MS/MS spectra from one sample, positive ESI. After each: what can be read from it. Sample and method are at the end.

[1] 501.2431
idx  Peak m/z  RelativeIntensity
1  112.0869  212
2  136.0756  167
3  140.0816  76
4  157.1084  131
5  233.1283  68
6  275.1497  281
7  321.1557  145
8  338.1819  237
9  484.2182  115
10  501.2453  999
Losses from the precursor: NH3 to 484.2182. Likely Arg-Tyr-Tyr, NC(N)=NCCCC(N)C(=O)NC(Cc1ccc(O)cc1)C(=O)NC(Cc1ccc(O)cc1)C(=O)O or a close isomer (C24H32N6O6, [M+H]+). Retention time: 38 s.
Structure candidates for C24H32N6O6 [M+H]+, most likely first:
  Arg-Tyr-Tyr, NC(N)=NCCCC(N)C(=O)NC(Cc1ccc(O)cc1)C(=O)NC(Cc1ccc(O)cc1)C(=O)O (72%)
  Tyr-Arg-Tyr, NC(N)=NCCCC(NC(=O)C(N)Cc1ccc(O)cc1)C(=O)NC(Cc1ccc(O)cc1)C(=O)O (5%)
  not listed (23%)

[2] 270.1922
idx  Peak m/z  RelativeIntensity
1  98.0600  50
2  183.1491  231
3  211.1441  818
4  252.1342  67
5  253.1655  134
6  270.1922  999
Losses from the precursor: NH3 to 253.1655. Fragment formulas: 253.1655 C12H21N4O2+, 211.1441 C11H19N2O2+, 183.1491 C10H19N2O+. Tentatively cyclo(L-Leu-Arg), CC(C)CC1NC(=O)C(CCCNC(=N)N)NC1=O or a related isomer (C12H23N5O2, [M+H]+). Retention time: 38 s.
Structure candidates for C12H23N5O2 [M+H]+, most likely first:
  cyclo(L-Leu-Arg), CC(C)CC1NC(=O)C(CCCNC(=N)N)NC1=O (42%)
  CCC(C)C1NC(=O)C(CCCNC(=N)N)NC1=O (in silico) (8%)
  not listed (50%)

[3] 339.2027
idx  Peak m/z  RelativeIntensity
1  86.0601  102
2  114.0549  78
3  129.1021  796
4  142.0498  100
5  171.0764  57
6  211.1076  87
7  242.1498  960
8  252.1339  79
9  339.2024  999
Likely formula C16H26N4O4 ([M+H]+, ion C16H27N4O4+). Retention time: 31 s.

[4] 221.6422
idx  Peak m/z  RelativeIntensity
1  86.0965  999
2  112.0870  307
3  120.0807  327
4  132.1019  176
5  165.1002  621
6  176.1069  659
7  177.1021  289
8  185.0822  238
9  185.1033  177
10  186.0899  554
No confident formula. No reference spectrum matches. Retention time: 36 s.

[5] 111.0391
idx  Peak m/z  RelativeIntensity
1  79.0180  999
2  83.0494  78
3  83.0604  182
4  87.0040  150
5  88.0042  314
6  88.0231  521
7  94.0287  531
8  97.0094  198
No confident formula. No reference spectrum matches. Retention time: 70 s.

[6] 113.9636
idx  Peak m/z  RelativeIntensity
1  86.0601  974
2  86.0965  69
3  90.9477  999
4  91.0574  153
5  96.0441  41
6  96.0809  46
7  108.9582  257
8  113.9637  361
No confident formula. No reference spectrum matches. Retention time: 49 s.

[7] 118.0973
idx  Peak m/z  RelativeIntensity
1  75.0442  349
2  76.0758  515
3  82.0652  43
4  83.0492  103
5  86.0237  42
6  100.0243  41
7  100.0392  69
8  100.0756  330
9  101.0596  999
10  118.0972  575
Tentative composition C4H12N3O+. Retention time: 21 s.

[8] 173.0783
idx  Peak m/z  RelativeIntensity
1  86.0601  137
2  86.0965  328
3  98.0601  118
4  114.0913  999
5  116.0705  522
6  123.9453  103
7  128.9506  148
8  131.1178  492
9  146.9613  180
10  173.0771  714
Likely inorganic or metal-containing ion. A better scan would help confirm this. Retention time: 28 s.

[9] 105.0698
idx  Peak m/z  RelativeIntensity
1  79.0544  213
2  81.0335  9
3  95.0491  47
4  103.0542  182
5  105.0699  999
Composition C8H9+; not identified further. Retention time: 38 s.

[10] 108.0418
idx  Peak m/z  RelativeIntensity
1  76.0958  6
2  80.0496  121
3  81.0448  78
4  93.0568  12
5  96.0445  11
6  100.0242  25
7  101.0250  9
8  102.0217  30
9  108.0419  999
No confident formula. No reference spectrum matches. Retention time: 22 s.

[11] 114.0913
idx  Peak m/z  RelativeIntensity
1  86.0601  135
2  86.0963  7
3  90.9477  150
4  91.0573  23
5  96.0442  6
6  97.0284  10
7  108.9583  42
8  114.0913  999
Losses from the precursor: C2H4 to 86.0601. Composition C6H12NO+; not identified further. Retention time: 51 s.

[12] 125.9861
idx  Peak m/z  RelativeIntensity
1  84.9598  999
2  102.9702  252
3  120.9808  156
Reads as calcium adduct ion (CaC3H4NO2+). Retention time: 36 s.

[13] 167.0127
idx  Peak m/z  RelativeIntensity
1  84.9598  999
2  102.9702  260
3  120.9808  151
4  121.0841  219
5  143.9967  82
Likely inorganic or metal-containing ion. Retention time: 39 s.

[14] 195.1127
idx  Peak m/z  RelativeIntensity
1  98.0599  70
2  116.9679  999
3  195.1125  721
Tentative composition C10H15N2O2+. A better scan would help confirm this. Much of the strong signal is not assigned to this ion. Retention time: 50 s.

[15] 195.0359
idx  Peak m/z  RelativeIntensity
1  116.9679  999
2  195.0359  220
Likely inorganic or metal-containing ion. Retention time: 55 s.

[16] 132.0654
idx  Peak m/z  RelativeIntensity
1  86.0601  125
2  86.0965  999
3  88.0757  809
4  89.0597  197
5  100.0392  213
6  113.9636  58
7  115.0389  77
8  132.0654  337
Losses from the precursor: CH4O to 100.0392, HNCO to 89.0597, CO2 to 88.0757, CH2O2 to 86.0601. Main product ions: 100.0392 C4H6NO2+, 89.0597 C4H9O2+, 88.0757 C4H10NO+. Likely formula C5H9NO3 ([M+H]+, ion C5H10NO3+). Retention time: 37 s.

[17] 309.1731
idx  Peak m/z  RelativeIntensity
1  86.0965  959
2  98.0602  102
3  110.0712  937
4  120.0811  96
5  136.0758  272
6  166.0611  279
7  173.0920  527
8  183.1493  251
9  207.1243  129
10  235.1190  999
Small ions: 136.0758 C8H10NO+, 110.0712 C5H8N3+, 86.0965 C5H12N+. Possible markers: 136.0758 (tyrosine immonium), 110.0712 (histidine immonium), 86.0965 (leucine or isoleucine immonium). No confident formula. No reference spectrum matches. Retention time: 63 s.

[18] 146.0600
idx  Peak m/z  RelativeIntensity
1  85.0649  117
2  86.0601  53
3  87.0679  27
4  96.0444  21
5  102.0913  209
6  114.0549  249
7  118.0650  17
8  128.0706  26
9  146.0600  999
Fragment formulas: 118.0650 C8H8N+, 96.0444 C5H6NO+. Tentative composition C9H8NO+. Retention time: 67 s.

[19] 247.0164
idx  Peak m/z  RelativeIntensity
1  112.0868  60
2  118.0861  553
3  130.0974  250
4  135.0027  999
No confident formula. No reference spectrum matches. Retention time: 21 s.

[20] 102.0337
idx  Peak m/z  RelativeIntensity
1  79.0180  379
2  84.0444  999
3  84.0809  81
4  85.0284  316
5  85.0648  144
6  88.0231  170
No confident formula. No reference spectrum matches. Retention time: 57 s.

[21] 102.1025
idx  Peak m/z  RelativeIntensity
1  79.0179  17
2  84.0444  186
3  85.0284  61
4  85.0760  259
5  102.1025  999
Losses from the precursor: NH3 to 85.0760. Likely formula C4H11N3 ([M+H]+, ion C4H12N3+). Retention time: 26 s.
Structure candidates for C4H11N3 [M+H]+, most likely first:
  2-propylguanidine, CCCN=C(N)N (11%)
  not listed (89%)

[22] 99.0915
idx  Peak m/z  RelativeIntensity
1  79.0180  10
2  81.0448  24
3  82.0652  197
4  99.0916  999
Losses from the precursor: NH3 to 82.0652. Likely formula C5H10N2 ([M+H]+, ion C5H11N2+). Retention time: 23 s.
Structure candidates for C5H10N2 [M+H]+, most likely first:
  5-aminopentanenitrile, N#CCCCCN (8%)
  3-methylbut-2-enimidamide, CC(C)=CC(=N)N (4%)
  not listed (88%)

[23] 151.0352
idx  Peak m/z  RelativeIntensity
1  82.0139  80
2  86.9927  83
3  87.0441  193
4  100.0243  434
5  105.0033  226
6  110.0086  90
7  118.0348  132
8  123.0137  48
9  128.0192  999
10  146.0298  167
Reads as magnesium adduct ion (MgC5H7N2O2+). A better scan would help confirm this. Retention time: 22 s.

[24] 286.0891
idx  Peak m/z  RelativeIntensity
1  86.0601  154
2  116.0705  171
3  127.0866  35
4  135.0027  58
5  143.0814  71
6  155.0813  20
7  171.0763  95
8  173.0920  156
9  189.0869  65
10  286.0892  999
Composition C10H17NNaO7+; not identified further. This ion alone may not settle the call. Retention time: 22 s.

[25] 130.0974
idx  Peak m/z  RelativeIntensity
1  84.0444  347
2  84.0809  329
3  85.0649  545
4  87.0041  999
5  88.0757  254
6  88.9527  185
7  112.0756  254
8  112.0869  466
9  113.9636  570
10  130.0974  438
Losses from the precursor: H2O to 112.0869. Likely formula C5H11N3O ([M+H]+, ion C5H12N3O+). Retention time: 41 s.

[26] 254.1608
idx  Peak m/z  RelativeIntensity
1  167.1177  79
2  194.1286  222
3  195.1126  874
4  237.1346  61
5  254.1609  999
Tentatively Verpacamide A, NC(N)=NCCCC1NC(=O)C2CCCN2C1=O or a related isomer (C11H19N5O2, [M+H]+). Retention time: 26 s.
Structure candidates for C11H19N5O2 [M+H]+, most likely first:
  Verpacamide A, NC(N)=NCCCC1NC(=O)C2CCCN2C1=O (60%)
  not listed (40%)

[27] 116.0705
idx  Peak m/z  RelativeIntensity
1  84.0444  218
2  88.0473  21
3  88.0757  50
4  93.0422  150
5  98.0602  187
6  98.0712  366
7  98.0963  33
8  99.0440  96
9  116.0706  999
Losses from the precursor: NH3 to 99.0440, H2O to 98.0602, CO to 88.0757, CH4O to 84.0444. Likely formula C5H9NO2 ([M+H]+, ion C5H10NO2+). Retention time: 25 s.

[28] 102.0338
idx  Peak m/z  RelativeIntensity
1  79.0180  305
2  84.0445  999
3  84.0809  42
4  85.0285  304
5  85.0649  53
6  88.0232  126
No confident formula. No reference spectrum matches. Retention time: 37 s.

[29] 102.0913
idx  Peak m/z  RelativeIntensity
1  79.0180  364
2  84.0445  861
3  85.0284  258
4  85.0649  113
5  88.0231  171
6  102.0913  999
Losses from the precursor: NH3 to 85.0649. Composition C5H12NO+; not identified further. Retention time: 68 s.

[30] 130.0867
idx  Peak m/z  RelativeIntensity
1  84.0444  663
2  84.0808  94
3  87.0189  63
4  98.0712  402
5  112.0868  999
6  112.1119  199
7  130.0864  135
Losses from the precursor: C2H6O to 84.0444. Likely formula C6H11NO2 ([M+H]+, ion C6H12NO2+). Retention time: 23 s.

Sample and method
Species: Homo sapiens
Mass spectrometer: Q Exactive
Method: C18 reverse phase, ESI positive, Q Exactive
Material: tooth powder
Extract: methanol-water (1:1)
Clinical group: no disease reported
Title: phase2 1000 teeth
MassIVE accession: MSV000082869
